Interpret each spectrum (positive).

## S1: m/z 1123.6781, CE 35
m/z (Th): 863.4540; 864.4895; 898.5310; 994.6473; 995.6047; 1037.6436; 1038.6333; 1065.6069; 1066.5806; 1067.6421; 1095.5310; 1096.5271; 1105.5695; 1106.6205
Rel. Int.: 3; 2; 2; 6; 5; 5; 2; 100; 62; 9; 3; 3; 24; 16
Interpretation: Ion formula probably C60H92N8NaO11+. A better scan would help confirm this. Some main peaks are unassigned, so the spectrum may be mixed. Observed at 52.6 min.

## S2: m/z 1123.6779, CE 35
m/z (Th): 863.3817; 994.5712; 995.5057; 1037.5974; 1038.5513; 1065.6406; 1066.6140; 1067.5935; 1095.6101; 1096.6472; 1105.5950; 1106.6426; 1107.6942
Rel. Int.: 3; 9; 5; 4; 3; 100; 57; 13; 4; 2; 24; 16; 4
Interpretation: Ion formula probably C60H92N8NaO11+. Observed at 52.9 min.

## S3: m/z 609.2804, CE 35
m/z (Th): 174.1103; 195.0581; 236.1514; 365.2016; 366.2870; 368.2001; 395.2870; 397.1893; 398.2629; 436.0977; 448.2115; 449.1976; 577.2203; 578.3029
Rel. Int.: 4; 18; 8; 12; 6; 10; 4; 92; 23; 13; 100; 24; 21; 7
assignment: -; -; -; C26H25N2+; -; C26H26NO+; -; -; -; -; C27H30NO5+; C27H29O6+; -; -
Interpretation: [M+H]+ of C33H40N2O9; best candidate, uncertain: Reserpine, COC(=O)C1C2CC3c4[nH]c5cc(OC)ccc5c4CCN3CC2CC(OC(=O)c2cc(OC)c(OC)c(OC)c2)C1OC. A better scan would help confirm this. Observed at 52.6 min.
Ranked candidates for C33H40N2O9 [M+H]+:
Reserpine, COC(=O)C1C2CC3c4[nH]c5cc(OC)ccc5c4CCN3CC2CC(OC(=O)c2cc(OC)c(OC)c(OC)c2)C1OC, p=0.52
Methoserpidine, COC(=O)C1C2CC3c4[nH]c5ccc(OC)cc5c4CCN3CC2CC(OC(=O)c2cc(OC)c(OC)c(OC)c2)C1OC, p=0.11
not listed, p=0.37

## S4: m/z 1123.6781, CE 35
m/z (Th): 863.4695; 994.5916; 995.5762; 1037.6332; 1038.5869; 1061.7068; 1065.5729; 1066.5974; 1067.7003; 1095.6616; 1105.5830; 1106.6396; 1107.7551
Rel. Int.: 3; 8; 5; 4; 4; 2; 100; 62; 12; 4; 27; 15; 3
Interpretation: Ion formula probably C60H92N8NaO11+. A better scan would help confirm this. Some main peaks are unassigned, so the spectrum may be mixed. Observed at 52.8 min.

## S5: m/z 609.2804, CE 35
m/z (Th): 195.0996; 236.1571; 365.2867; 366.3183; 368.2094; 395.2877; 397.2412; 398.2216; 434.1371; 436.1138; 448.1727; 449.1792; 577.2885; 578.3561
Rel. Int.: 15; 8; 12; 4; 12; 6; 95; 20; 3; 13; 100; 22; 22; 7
assignment: -; -; C26H37O+; -; -; -; -; -; -; -; -; -; -; -
Interpretation: [M+H]+ of C33H40N2O9; a weak lead is Reserpine, COC(=O)C1C2CC3c4[nH]c5cc(OC)ccc5c4CCN3CC2CC(OC(=O)c2cc(OC)c(OC)c(OC)c2)C1OC or something close to it. A better scan would help confirm this. Observed at 52.7 min.
Ranked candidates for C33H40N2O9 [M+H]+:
Reserpine, COC(=O)C1C2CC3c4[nH]c5cc(OC)ccc5c4CCN3CC2CC(OC(=O)c2cc(OC)c(OC)c(OC)c2)C1OC, p=0.40
Methoserpidine, COC(=O)C1C2CC3c4[nH]c5ccc(OC)cc5c4CCN3CC2CC(OC(=O)c2cc(OC)c(OC)c(OC)c2)C1OC, p=0.13
not listed, p=0.47

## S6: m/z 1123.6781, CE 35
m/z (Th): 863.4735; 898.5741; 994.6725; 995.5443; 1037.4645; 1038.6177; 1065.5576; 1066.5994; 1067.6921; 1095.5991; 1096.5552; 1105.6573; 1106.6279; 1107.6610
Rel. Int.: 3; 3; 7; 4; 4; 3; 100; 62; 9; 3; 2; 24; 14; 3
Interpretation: Ion formula probably C60H92N8NaO11+. A better scan would help confirm this. Observed at 52.6 min.

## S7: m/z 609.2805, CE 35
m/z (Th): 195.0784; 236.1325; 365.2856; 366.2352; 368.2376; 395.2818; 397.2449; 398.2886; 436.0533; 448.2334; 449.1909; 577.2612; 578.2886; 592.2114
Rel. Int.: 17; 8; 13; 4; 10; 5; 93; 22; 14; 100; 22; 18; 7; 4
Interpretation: Ion formula probably C33H41N2O9+. A better scan would help confirm this. Observed at 52.8 min.

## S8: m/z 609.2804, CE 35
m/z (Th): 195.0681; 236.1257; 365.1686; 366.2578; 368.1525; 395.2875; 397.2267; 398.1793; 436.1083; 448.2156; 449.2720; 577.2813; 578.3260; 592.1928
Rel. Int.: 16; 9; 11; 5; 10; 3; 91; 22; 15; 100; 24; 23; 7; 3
assignment: -; -; C18H25N2O6+; -; -; -; C27H29N2O+; C19H28NO8+; -; -; -; -; -; -
Interpretation: [M+H]+ of C33H40N2O9; a weak lead is Reserpine, COC(=O)C1C2CC3c4[nH]c5cc(OC)ccc5c4CCN3CC2CC(OC(=O)c2cc(OC)c(OC)c(OC)c2)C1OC or something close to it. Observed at 52.7 min.
Ranked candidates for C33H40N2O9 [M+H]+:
Reserpine, COC(=O)C1C2CC3c4[nH]c5cc(OC)ccc5c4CCN3CC2CC(OC(=O)c2cc(OC)c(OC)c(OC)c2)C1OC, p=0.32
not listed, p=0.68

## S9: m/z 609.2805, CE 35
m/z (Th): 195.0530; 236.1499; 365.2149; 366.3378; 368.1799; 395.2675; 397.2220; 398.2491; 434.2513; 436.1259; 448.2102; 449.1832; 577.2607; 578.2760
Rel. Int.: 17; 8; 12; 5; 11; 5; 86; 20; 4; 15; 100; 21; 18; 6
assignment: -; C10H22NO5+; C17H33O8+; -; -; C25H35N2O2+; -; C28H32NO+; -; -; C27H30NO5+; -; -; -
Interpretation: [M+H]+ of C33H40N2O9; best candidate, uncertain: Reserpine, COC(=O)C1C2CC3c4[nH]c5cc(OC)ccc5c4CCN3CC2CC(OC(=O)c2cc(OC)c(OC)c(OC)c2)C1OC. A better scan would help confirm this. Observed at 52.7 min.
Ranked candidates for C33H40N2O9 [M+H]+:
Reserpine, COC(=O)C1C2CC3c4[nH]c5cc(OC)ccc5c4CCN3CC2CC(OC(=O)c2cc(OC)c(OC)c(OC)c2)C1OC, p=0.52
Methoserpidine, COC(=O)C1C2CC3c4[nH]c5ccc(OC)cc5c4CCN3CC2CC(OC(=O)c2cc(OC)c(OC)c(OC)c2)C1OC, p=0.12
not listed, p=0.36

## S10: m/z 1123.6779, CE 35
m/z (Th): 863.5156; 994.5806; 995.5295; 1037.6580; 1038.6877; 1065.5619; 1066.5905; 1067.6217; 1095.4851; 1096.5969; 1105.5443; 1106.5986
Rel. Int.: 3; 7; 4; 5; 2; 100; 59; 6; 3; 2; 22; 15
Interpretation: Ion formula probably C60H92N8NaO11+. A better scan would help confirm this. Some main peaks are unassigned, so the spectrum may be mixed. Observed at 52.7 min.

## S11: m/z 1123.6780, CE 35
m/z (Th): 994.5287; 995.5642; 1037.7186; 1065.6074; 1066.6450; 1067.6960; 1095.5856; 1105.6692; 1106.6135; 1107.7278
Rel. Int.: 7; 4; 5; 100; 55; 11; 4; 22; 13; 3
assignment: C52H73N7NaO11+; -; -; C56H82N8NaO11+; C59H89N5NaO11+; -; -; C60H90N8NaO10+; -; -
Interpretation: [M+Na]+ of C60H92N8O11; a weak lead is Aureobasidin A, CCC(C)C1NC(=O)C2CCCN2C(=O)C(Cc2ccccc2)N(C)C(=O)C(Cc2ccccc2)NC(=O)C(C(C)C)N(C)C(=O)C(C(C)CC)OC(=O)C(C(C)(C)O)N(C)C(=O)C(CC(C)C)NC(=O)C(C(C)C)N(C)C1=O or something close to it. A better scan would help confirm this. Observed at 52.6 min.
Ranked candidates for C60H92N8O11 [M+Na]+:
Aureobasidin A, CCC(C)C1NC(=O)C2CCCN2C(=O)C(Cc2ccccc2)N(C)C(=O)C(Cc2ccccc2)NC(=O)C(C(C)C)N(C)C(=O)C(C(C)CC)OC(=O)C(C(C)(C)O)N(C)C(=O)C(CC(C)C)NC(=O)C(C(C)C)N(C)C1=O, p=0.14
not listed, p=0.86

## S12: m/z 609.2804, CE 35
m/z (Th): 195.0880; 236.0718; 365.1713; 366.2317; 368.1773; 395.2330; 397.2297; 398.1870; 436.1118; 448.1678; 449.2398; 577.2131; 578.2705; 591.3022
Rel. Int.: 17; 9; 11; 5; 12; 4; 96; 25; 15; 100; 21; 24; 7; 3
assignment: C7H15O6+; C15H10NO2+; -; -; -; -; -; -; -; -; -; -; -; -
Interpretation: [M+H]+ of C33H40N2O9; best candidate, uncertain: Reserpine, COC(=O)C1C2CC3c4[nH]c5cc(OC)ccc5c4CCN3CC2CC(OC(=O)c2cc(OC)c(OC)c(OC)c2)C1OC. A better scan would help confirm this. Observed at 52.6 min.
Ranked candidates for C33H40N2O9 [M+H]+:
Reserpine, COC(=O)C1C2CC3c4[nH]c5cc(OC)ccc5c4CCN3CC2CC(OC(=O)c2cc(OC)c(OC)c(OC)c2)C1OC, p=0.57
Methoserpidine, COC(=O)C1C2CC3c4[nH]c5ccc(OC)cc5c4CCN3CC2CC(OC(=O)c2cc(OC)c(OC)c(OC)c2)C1OC, p=0.13
not listed, p=0.30

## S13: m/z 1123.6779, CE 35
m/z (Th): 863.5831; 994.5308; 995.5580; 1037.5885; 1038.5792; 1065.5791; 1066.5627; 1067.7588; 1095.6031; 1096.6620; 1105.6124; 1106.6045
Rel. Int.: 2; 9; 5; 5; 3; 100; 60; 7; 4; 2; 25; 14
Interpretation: Ion formula probably C60H92N8NaO11+. A better scan would help confirm this. Some main peaks are unassigned, so the spectrum may be mixed. Observed at 52.5 min.

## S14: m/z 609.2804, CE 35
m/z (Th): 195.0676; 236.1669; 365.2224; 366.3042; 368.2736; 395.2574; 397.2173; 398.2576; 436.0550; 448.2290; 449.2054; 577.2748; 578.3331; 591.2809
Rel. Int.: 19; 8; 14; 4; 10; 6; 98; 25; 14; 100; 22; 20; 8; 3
assignment: -; -; C23H29N2O2+; -; -; -; -; -; -; -; C26H29N2O5+; -; -; -
Interpretation: [M+H]+ of C33H40N2O9; best candidate, uncertain: Reserpine, COC(=O)C1C2CC3c4[nH]c5cc(OC)ccc5c4CCN3CC2CC(OC(=O)c2cc(OC)c(OC)c(OC)c2)C1OC. Observed at 52.8 min.
Ranked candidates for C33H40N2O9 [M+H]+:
Reserpine, COC(=O)C1C2CC3c4[nH]c5cc(OC)ccc5c4CCN3CC2CC(OC(=O)c2cc(OC)c(OC)c(OC)c2)C1OC, p=0.56
Methoserpidine, COC(=O)C1C2CC3c4[nH]c5ccc(OC)cc5c4CCN3CC2CC(OC(=O)c2cc(OC)c(OC)c(OC)c2)C1OC, p=0.16
not listed, p=0.28

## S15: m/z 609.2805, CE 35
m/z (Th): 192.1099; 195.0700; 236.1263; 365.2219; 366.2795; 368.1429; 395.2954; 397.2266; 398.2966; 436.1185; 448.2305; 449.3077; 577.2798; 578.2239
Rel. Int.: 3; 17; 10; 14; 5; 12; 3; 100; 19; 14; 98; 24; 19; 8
assignment: -; -; C13H18NO3+; C23H29N2O2+; C25H36NO+; -; -; C27H29N2O+; -; -; -; C30H41O3+; -; -
Interpretation: [M+H]+ of C33H40N2O9; best candidate, uncertain: Reserpine, COC(=O)C1C2CC3c4[nH]c5cc(OC)ccc5c4CCN3CC2CC(OC(=O)c2cc(OC)c(OC)c(OC)c2)C1OC. A better scan would help confirm this. Observed at 52.7 min.
Ranked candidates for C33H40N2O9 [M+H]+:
Reserpine, COC(=O)C1C2CC3c4[nH]c5cc(OC)ccc5c4CCN3CC2CC(OC(=O)c2cc(OC)c(OC)c(OC)c2)C1OC, p=0.51
not listed, p=0.49

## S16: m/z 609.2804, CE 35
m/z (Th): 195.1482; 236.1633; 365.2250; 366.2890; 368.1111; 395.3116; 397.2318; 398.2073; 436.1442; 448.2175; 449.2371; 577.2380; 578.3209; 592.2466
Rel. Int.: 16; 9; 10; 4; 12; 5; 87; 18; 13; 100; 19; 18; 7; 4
assignment: C11H19N2O+; C14H22NO2+; -; -; C20H18NO6+; -; C20H33N2O6+; -; -; -; -; -; -; -
Interpretation: [M+H]+ of C33H40N2O9; best candidate, uncertain: Reserpine, COC(=O)C1C2CC3c4[nH]c5cc(OC)ccc5c4CCN3CC2CC(OC(=O)c2cc(OC)c(OC)c(OC)c2)C1OC. A better scan would help confirm this. Observed at 52.6 min.
Ranked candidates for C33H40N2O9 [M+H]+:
Reserpine, COC(=O)C1C2CC3c4[nH]c5cc(OC)ccc5c4CCN3CC2CC(OC(=O)c2cc(OC)c(OC)c(OC)c2)C1OC, p=0.56
Methoserpidine, COC(=O)C1C2CC3c4[nH]c5ccc(OC)cc5c4CCN3CC2CC(OC(=O)c2cc(OC)c(OC)c(OC)c2)C1OC, p=0.11
not listed, p=0.33

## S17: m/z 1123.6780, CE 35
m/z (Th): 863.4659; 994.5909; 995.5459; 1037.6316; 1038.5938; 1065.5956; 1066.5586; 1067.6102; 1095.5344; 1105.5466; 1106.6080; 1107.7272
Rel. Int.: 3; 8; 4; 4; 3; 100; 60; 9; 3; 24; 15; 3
assignment: -; -; C53H76N6NaO11+; -; -; C56H82N8NaO11+; -; C56H84N8NaO11+; -; -; -; -
Interpretation: [M+Na]+ of C60H92N8O11; a weak lead is Aureobasidin A, CCC(C)C1NC(=O)C2CCCN2C(=O)C(Cc2ccccc2)N(C)C(=O)C(Cc2ccccc2)NC(=O)C(C(C)C)N(C)C(=O)C(C(C)CC)OC(=O)C(C(C)(C)O)N(C)C(=O)C(CC(C)C)NC(=O)C(C(C)C)N(C)C1=O or something close to it. A better scan would help confirm this. Observed at 52.7 min.
Ranked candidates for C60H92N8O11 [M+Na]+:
Aureobasidin A, CCC(C)C1NC(=O)C2CCCN2C(=O)C(Cc2ccccc2)N(C)C(=O)C(Cc2ccccc2)NC(=O)C(C(C)C)N(C)C(=O)C(C(C)CC)OC(=O)C(C(C)(C)O)N(C)C(=O)C(CC(C)C)NC(=O)C(C(C)C)N(C)C1=O, p=0.14
not listed, p=0.86

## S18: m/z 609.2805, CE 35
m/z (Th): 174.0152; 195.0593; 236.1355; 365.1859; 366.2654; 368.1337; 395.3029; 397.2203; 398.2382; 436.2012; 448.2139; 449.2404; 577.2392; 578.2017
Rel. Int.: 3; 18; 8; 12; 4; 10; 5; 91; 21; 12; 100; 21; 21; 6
assignment: -; C5H11N2O6+; -; C22H25N2O3+; -; C17H22NO8+; -; -; -; -; C27H30NO5+; -; -; -
Interpretation: [M+H]+ of C33H40N2O9; best candidate, uncertain: Reserpine, COC(=O)C1C2CC3c4[nH]c5cc(OC)ccc5c4CCN3CC2CC(OC(=O)c2cc(OC)c(OC)c(OC)c2)C1OC. A better scan would help confirm this. Observed at 52.8 min.
Ranked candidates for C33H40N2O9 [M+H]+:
Reserpine, COC(=O)C1C2CC3c4[nH]c5cc(OC)ccc5c4CCN3CC2CC(OC(=O)c2cc(OC)c(OC)c(OC)c2)C1OC, p=0.52
Methoserpidine, COC(=O)C1C2CC3c4[nH]c5ccc(OC)cc5c4CCN3CC2CC(OC(=O)c2cc(OC)c(OC)c(OC)c2)C1OC, p=0.12
not listed, p=0.36

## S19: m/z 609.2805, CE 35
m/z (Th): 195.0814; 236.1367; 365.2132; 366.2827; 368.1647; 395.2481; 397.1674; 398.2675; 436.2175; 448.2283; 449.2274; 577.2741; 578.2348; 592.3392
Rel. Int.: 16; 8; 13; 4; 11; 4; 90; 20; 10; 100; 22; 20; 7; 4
assignment: C14H11O+; -; C24H29O3+; C25H36NO+; C25H22NO2+; -; -; C25H36NO3+; -; C31H30NO2+; C23H33N2O7+; -; C32H36NO9+; -
Interpretation: [M+H]+ of C33H40N2O9; best candidate, uncertain: Reserpine, COC(=O)C1C2CC3c4[nH]c5cc(OC)ccc5c4CCN3CC2CC(OC(=O)c2cc(OC)c(OC)c(OC)c2)C1OC. A better scan would help confirm this. Observed at 52.6 min.
Ranked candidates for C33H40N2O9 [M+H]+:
Reserpine, COC(=O)C1C2CC3c4[nH]c5cc(OC)ccc5c4CCN3CC2CC(OC(=O)c2cc(OC)c(OC)c(OC)c2)C1OC, p=0.52
not listed, p=0.48

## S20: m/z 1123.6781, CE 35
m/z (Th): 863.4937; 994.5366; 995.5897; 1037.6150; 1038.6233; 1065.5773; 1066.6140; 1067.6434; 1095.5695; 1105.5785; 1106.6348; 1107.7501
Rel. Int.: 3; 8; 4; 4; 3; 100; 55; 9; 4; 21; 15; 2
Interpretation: Ion formula probably C60H92N8NaO11+. A better scan would help confirm this. Some main peaks are unassigned, so the spectrum may be mixed. Observed at 52.7 min.

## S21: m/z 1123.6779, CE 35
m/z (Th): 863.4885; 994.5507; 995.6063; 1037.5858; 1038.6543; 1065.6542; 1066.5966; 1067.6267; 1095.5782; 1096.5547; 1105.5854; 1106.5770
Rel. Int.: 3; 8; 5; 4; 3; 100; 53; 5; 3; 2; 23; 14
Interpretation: Ion formula probably C60H92N8NaO11+. A better scan would help confirm this. Observed at 52.9 min.

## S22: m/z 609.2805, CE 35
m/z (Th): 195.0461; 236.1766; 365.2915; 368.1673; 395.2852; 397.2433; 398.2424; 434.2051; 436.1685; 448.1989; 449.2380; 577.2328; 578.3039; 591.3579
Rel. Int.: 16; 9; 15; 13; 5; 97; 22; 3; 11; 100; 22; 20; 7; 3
assignment: -; -; -; -; -; -; -; -; -; C23H30NO8+; -; -; -; -
Interpretation: [M+H]+ of C33H40N2O9; best candidate, uncertain: Reserpine, COC(=O)C1C2CC3c4[nH]c5cc(OC)ccc5c4CCN3CC2CC(OC(=O)c2cc(OC)c(OC)c(OC)c2)C1OC. A better scan would help confirm this. Observed at 52.9 min.
Ranked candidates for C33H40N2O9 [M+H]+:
Reserpine, COC(=O)C1C2CC3c4[nH]c5cc(OC)ccc5c4CCN3CC2CC(OC(=O)c2cc(OC)c(OC)c(OC)c2)C1OC, p=0.57
Methoserpidine, COC(=O)C1C2CC3c4[nH]c5ccc(OC)cc5c4CCN3CC2CC(OC(=O)c2cc(OC)c(OC)c(OC)c2)C1OC, p=0.06
not listed, p=0.37

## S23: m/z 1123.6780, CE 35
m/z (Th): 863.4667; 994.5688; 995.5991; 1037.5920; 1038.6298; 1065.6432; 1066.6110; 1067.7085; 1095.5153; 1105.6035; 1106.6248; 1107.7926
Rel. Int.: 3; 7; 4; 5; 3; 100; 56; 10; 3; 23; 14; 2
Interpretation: Ion formula probably C60H92N8NaO11+. A better scan would help confirm this. Observed at 52.8 min.

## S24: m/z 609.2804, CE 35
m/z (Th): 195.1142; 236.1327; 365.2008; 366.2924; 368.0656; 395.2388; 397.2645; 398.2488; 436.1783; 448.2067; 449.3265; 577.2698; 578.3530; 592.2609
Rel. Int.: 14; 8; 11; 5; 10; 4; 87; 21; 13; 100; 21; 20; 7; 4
assignment: C10H15N2O2+; -; C26H25N2+; -; -; -; C28H33N2+; C28H32NO+; C25H26NO6+; -; -; -; -; -
Interpretation: [M+H]+ of C33H40N2O9; best candidate, uncertain: Reserpine, COC(=O)C1C2CC3c4[nH]c5cc(OC)ccc5c4CCN3CC2CC(OC(=O)c2cc(OC)c(OC)c(OC)c2)C1OC. A better scan would help confirm this. Observed at 52.6 min.
Ranked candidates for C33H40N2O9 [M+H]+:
Reserpine, COC(=O)C1C2CC3c4[nH]c5cc(OC)ccc5c4CCN3CC2CC(OC(=O)c2cc(OC)c(OC)c(OC)c2)C1OC, p=0.58
Methoserpidine, COC(=O)C1C2CC3c4[nH]c5ccc(OC)cc5c4CCN3CC2CC(OC(=O)c2cc(OC)c(OC)c(OC)c2)C1OC, p=0.13
not listed, p=0.29

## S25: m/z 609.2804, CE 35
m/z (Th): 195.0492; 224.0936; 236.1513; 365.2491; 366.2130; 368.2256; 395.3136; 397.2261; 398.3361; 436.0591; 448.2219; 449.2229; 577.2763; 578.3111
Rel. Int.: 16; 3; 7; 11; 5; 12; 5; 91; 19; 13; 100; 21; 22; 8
assignment: C6H11O7+; -; -; C25H33O2+; C16H32NO8+; -; -; C27H29N2O+; -; -; -; -; -; -
Interpretation: [M+H]+ of C33H40N2O9; best candidate, uncertain: Reserpine, COC(=O)C1C2CC3c4[nH]c5cc(OC)ccc5c4CCN3CC2CC(OC(=O)c2cc(OC)c(OC)c(OC)c2)C1OC. A better scan would help confirm this. Observed at 52.8 min.
Ranked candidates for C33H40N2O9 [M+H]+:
Reserpine, COC(=O)C1C2CC3c4[nH]c5cc(OC)ccc5c4CCN3CC2CC(OC(=O)c2cc(OC)c(OC)c(OC)c2)C1OC, p=0.52
Methoserpidine, COC(=O)C1C2CC3c4[nH]c5ccc(OC)cc5c4CCN3CC2CC(OC(=O)c2cc(OC)c(OC)c(OC)c2)C1OC, p=0.14
not listed, p=0.34

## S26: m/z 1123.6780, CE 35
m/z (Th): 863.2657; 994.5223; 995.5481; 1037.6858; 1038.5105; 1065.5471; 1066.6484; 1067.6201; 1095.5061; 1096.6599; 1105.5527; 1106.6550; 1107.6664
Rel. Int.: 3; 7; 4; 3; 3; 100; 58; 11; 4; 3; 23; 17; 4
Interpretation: Ion formula probably C60H92N8NaO11+. A better scan would help confirm this. Some main peaks are unassigned, so the spectrum may be mixed. Observed at 52.8 min.

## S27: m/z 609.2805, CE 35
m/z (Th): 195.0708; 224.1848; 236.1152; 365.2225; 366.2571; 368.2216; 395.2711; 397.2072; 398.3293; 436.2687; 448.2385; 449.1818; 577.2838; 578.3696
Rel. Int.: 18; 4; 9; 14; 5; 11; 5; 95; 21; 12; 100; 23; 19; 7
assignment: -; -; -; C23H29N2O2+; -; C23H30NO3+; -; -; -; -; -; C23H29O9+; -; -
Interpretation: [M+H]+ of C33H40N2O9; best candidate, uncertain: Reserpine, COC(=O)C1C2CC3c4[nH]c5cc(OC)ccc5c4CCN3CC2CC(OC(=O)c2cc(OC)c(OC)c(OC)c2)C1OC. Observed at 52.9 min.
Ranked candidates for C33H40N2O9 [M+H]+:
Reserpine, COC(=O)C1C2CC3c4[nH]c5cc(OC)ccc5c4CCN3CC2CC(OC(=O)c2cc(OC)c(OC)c(OC)c2)C1OC, p=0.56
Methoserpidine, COC(=O)C1C2CC3c4[nH]c5ccc(OC)cc5c4CCN3CC2CC(OC(=O)c2cc(OC)c(OC)c(OC)c2)C1OC, p=0.17
not listed, p=0.27

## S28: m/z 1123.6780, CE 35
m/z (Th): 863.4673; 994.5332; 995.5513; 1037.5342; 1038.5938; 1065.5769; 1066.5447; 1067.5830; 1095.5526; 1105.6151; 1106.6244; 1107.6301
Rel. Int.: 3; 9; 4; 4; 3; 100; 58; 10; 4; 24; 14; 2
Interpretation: Ion formula probably C60H92N8NaO11+. A better scan would help confirm this. Some main peaks are unassigned, so the spectrum may be mixed. Observed at 52.8 min.

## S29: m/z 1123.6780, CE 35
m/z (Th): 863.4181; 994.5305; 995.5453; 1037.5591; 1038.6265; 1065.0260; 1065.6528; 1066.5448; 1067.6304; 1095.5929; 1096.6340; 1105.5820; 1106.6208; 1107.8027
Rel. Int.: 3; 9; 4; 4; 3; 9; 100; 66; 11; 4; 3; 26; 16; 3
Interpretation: Ion formula probably C60H92N8NaO11+. A better scan would help confirm this. Observed at 52.7 min.

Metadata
Source given for the study: Cucurbita maxima
Instrument: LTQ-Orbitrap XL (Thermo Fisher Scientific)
Run details: isolate: KDRI2022_SE67_CM0001; treatment: raw; organism: Cucurbita maxima; tissue: fruit
Title: LC-MS analysis of boiled squash
